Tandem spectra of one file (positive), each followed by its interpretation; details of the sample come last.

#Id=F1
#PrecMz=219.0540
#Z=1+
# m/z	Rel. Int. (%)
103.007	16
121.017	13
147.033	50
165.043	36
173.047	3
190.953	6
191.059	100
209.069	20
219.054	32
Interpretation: Probably not a sample metabolite as such: calcium adduct ion, CaC7H15O5+. tR 130 s.

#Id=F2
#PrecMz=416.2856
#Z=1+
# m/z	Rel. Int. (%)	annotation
89.060	100	C4H9O2+
133.086	79	C6H13O3+
177.112	28	C8H17O4+
283.176	6	C12H27O7+
371.228	53	C16H35O9+ (loss of C2H7N)
416.285	6	precursor
Interpretation: Ion C18H42NO9+, likely [M+NH4]+ of C18H38O9; structure open. Class: Organooxygen compounds. tR 165 s.
Structure candidates for C18H38O9 [M+NH4]+, most likely first: 3,6,9,12,15,18,21,24-octaoxahexacosan-1-ol, CCOCCOCCOCCOCCOCCOCCOCCOCCO (41%); something else (59%)

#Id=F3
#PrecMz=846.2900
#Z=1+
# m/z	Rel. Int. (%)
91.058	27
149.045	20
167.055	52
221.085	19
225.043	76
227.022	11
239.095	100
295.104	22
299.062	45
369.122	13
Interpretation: Reads as siloxane background ion. tR 403 s.

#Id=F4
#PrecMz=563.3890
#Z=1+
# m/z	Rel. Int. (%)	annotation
119.086	33	C9H11+
133.101	100	C10H13+
143.085	37	C11H11+
145.101	39	C11H13+
157.102	61	C12H13+
171.117	42	C13H15+
173.132	50	C13H17+
203.143	32	C14H19O+
221.154	39	C14H21O2+
471.326	65	C33H43O2+ (loss of C7H8)
Interpretation: Ion C40H51O2+, likely [M+H]+ of C40H50O2; structure open. Class: Prenol lipids. tR 483 s.

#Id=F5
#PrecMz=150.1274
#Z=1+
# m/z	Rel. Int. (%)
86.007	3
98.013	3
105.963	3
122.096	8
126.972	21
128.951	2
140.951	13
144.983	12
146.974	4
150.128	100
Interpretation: Best ion formula, uncertain: C10H16N+. tR 485 s.

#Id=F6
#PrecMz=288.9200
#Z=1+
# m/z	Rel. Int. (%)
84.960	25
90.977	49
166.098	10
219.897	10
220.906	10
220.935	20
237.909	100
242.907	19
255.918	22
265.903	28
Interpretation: Reads as inorganic or metal-containing ion. tR 487 s.

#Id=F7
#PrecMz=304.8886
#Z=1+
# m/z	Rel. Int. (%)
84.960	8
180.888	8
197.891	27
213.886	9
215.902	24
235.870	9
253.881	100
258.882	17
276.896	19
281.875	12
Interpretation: Reads as inorganic or metal-containing ion. tR 489 s.

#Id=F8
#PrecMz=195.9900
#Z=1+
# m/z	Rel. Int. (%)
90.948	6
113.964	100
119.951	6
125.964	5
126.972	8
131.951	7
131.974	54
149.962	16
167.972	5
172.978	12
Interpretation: Reads as inorganic or metal-containing ion. tR 498 s.

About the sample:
Mass spectrometer: Q Exactive
Study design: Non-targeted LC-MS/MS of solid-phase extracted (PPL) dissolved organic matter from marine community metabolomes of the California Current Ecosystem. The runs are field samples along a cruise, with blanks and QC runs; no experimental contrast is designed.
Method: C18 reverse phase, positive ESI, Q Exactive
Run type: blank
Study: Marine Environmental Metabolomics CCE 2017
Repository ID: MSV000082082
